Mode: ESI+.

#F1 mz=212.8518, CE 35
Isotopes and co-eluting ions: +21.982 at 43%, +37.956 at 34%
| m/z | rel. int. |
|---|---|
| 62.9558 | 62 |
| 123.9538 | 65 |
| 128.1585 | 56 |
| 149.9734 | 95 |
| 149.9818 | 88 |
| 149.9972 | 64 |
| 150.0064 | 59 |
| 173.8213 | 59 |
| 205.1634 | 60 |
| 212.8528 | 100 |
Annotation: Likely inorganic or metal-containing ion. A better scan would help confirm this. Estimated probability 0.78. It comes off at 510 s.

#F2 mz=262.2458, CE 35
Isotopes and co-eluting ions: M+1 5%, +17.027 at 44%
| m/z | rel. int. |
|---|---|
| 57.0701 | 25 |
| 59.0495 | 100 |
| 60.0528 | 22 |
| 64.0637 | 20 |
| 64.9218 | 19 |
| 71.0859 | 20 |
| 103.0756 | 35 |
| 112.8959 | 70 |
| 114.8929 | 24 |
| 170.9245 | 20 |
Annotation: The ion is C15H33O3+. The selected precursor is its M+1 isotope peak. It comes off at 510 s.

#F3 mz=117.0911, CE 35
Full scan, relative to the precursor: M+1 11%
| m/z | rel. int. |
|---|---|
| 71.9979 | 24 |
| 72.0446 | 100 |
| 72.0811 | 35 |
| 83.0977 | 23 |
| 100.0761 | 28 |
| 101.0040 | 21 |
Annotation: Tentative composition C6H13O2+. Possibly formed in the source. Much of the strong signal is not assigned to this ion. It comes off at 511 s.

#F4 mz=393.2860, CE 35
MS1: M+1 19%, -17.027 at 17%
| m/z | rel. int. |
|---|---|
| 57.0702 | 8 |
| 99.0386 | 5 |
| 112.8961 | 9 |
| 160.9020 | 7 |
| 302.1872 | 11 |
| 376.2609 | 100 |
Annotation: Tentatively CC(C)(C)C(=O)Nc1cc(NC(=O)C(C)(C)C)cc(NC(=O)C(C)(C)C)c1 or a related isomer (C21H33N3O3, [M+NH4]+). Class: Benzene and substituted derivatives. Estimated probability 0.51. It comes off at 511 s.
Possible structures for C21H33N3O3 [M+NH4]+ (probability): CC(C)(C)C(=O)Nc1cc(NC(=O)C(C)(C)C)cc(NC(=O)C(C)(C)C)c1 (0.43) | something else (0.57)
Peaks: 57.0702 C4H9+ | 376.2609 C21H34N3O3+ (NH3 lost)

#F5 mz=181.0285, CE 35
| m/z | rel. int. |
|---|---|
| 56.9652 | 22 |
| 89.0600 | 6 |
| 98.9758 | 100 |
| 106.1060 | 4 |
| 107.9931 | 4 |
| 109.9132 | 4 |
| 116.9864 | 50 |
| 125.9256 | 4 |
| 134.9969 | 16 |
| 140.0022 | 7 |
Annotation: Likely inorganic or metal-containing ion. Estimated probability 0.80. It comes off at 511 s.

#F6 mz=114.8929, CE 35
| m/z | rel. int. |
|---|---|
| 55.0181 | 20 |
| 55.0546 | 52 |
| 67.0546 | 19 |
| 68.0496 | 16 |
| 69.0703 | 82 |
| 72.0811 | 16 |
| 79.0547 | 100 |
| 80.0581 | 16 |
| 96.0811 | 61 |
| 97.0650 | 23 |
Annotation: No confident match or formula. The spectrum may be mixed. It comes off at 511 s.

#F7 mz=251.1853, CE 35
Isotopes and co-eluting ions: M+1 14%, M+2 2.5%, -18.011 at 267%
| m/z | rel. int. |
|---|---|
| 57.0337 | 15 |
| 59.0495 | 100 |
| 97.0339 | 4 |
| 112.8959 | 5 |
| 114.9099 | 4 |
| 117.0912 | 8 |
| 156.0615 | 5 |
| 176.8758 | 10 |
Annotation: [M+H]+ of C12H26O5; best candidate, uncertain: Tetrapropylene glycol, CC(O)COC(C)COC(C)COC(C)CO. Class: Organooxygen compounds. Estimated probability 0.53. It comes off at 512 s.
Possible structures for C12H26O5 [M+H]+ (probability): Tetrapropylene glycol, CC(O)COC(C)COC(C)COC(C)CO (0.53) | CC(O)COC(C)COCC(C)OCC(C)O (0.06) | 1-[2-[2-(2-hydroxypropoxy)propoxy]propoxy]propan-2-ol, CC(O)COCC(C)OCC(C)OCC(C)O (0.05) | CC(O)COCC(C)OC(C)COCC(C)O (0.05) | 3-[3-[3-(3-hydroxypropoxy)propoxy]propoxy]propan-1-ol, OCCCOCCCOCCCOCCCO (0.05) | something else (0.26)
Peaks: 57.0337 C3H5O+ (C9H22O4 lost) | 59.0495 C3H7O+ (C9H20O4 lost) | 117.0912 C6H13O2+ (C6H14O3 lost)

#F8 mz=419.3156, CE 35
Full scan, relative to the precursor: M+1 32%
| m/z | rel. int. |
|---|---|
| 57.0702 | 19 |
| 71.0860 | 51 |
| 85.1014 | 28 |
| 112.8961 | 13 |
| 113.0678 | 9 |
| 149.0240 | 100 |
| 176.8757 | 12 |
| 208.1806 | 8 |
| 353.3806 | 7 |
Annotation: Ranked ion formulas (unconfirmed): C26H43O4+ 0.80. Under C26H43O4+: fragments: 149.0240 C8H5O3+, 85.1014 C6H13+, 71.0860 C5H11+, 57.0702 C4H9+. It comes off at 512 s.

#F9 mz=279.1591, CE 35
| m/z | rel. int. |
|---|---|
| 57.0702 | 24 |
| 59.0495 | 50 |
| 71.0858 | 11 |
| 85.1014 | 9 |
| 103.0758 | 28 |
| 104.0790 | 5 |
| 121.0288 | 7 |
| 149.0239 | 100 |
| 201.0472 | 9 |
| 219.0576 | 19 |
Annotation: Likely formula C16H22O4 ([M+H]+, ion C16H23O4+). Class: Benzene and substituted derivatives. Estimated probability 0.80. The spectrum may be mixed. It comes off at 512 s.
Possible structures for C16H22O4 [M+H]+ (probability): Dibutyl phthalate, CCCCOC(=O)c1ccccc1C(=O)OCCCC (0.30) | Diisobutyl phthalate, CC(C)COC(=O)c1ccccc1C(=O)OCC(C)C (0.08) | Octyl hydrogen phthalate, CCCCCCCCOC(=O)c1ccccc1C(=O)O (0.06) | something else (0.56)
Peaks: 57.0702 C4H9+ | 59.0495 C3H7O+ | 71.0858 C5H11+ | 85.1014 C6H13+ (C10H10O4 lost) | 103.0758 C5H11O2+ (C11H12O2 lost) | 121.0288 C7H5O2+ (C9H18O2 lost) | 149.0239 C8H5O3+ (C8H18O lost)

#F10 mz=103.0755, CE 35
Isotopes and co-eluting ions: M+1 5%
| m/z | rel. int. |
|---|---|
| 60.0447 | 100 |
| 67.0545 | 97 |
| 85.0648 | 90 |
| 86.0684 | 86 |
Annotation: Likely formula C5H10O2 ([M+H]+, ion C5H11O2+). Estimated probability 0.76. It comes off at 513 s.
Possible structures for C5H10O2 [M+H]+ (probability): Tetrahydrofurfuryl alcohol, OCC1CCCO1 (0.22) | 3-ethylcyclopropane-1,2-diol, CCC1C(O)C1O (0.12) | (4-methyloxetan-2-yl)methanol, CC1CC(CO)O1 (0.08) | something else (0.58)
Peaks: 67.0545 C5H7+ (2 H2O lost) | 85.0648 C5H9O+ (H2O lost)

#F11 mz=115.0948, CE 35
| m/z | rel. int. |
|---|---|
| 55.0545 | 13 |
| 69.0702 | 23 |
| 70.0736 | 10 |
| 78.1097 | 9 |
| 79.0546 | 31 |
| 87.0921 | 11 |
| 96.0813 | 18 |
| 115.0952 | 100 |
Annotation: [M+H]+ of C6H11NO; best candidate, uncertain: Caprolactam, OC1=NCCCCC1. The selected precursor is its M+1 isotope peak. Estimated probability 0.68. The spectrum may be mixed. It comes off at 513 s.

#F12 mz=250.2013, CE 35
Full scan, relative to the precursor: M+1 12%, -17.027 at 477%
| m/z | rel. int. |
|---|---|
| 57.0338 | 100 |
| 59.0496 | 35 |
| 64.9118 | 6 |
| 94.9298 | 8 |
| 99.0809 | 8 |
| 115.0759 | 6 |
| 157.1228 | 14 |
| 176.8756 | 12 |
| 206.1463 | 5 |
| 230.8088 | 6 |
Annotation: Tentative composition C12H28NO4+. Estimated probability 0.67. It comes off at 513 s.
Possible structures for C12H24O4 [M+NH4]+ (probability): C=CCOCC(C)OCC(C)OCC(C)O (0.31) | 2-[2-(2-prop-2-enoxypropoxy)propoxy]propan-1-ol, C=CCOC(C)COC(C)COC(C)CO (0.05) | something else (0.64)
Peaks: 57.0338 C3H5O+ (C9H23NO3 lost) | 59.0496 C3H7O+ (C9H21NO3 lost) | 99.0809 C6H11O+ (C6H17NO3 lost) | 115.0759 C6H11O2+ (C6H17NO2 lost) | 157.1228 C9H17O2+ (C3H11NO2 lost)

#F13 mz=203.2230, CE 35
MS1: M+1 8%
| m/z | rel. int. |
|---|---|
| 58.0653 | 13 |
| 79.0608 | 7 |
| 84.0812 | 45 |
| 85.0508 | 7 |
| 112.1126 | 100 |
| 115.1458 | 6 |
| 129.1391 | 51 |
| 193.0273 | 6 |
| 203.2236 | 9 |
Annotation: Best structure, with high confidence: Spermine, NCCCNCCCCNCCCN (C10H26N4, [M+H]+). Class: Organonitrogen compounds. Estimated probability 0.91. It comes off at 513 s.
Possible structures for C10H26N4 [M+H]+ (probability): Spermine, NCCCNCCCCNCCCN (0.91) | something else (0.09)
Peaks: 58.0653 C3H8N+ (C7H19N3 lost) | 84.0812 C5H10N+ (C5H17N3 lost) | 129.1391 C7H17N2+ from *CCCCNCCCN | 203.2236 C10H27N4+ precursor

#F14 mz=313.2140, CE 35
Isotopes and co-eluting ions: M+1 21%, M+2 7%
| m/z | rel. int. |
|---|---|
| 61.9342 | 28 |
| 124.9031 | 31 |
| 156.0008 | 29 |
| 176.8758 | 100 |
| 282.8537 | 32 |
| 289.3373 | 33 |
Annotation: The ion is C16H34KO3+. Another ion of the same compound would help confirm this. Much of the strong signal is not assigned to this ion. It comes off at 513 s.

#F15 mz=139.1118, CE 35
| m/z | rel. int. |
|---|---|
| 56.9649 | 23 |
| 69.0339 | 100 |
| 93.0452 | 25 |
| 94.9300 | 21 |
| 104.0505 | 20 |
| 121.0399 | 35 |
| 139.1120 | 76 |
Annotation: The ion is C9H15O+. A better scan would help confirm this. The spectrum may be mixed. It comes off at 513 s.

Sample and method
Species: Vibrio cholerae
Mass spectrometer: Thermo Fusion Orbitrap
Run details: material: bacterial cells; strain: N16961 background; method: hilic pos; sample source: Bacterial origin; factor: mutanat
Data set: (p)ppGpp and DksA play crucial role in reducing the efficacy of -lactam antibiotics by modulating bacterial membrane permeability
